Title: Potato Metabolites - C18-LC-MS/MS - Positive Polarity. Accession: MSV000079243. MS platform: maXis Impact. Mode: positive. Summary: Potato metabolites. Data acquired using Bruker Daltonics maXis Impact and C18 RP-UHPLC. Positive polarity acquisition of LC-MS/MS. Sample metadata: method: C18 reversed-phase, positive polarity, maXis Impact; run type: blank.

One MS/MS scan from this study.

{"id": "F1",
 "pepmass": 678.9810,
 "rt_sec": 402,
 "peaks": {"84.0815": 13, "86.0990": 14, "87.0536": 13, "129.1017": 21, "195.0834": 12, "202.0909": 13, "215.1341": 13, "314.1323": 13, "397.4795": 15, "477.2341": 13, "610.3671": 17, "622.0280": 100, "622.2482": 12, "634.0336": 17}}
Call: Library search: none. No formula scored well. Fragments with one fitting formula: 84.0815 C5H10N+.
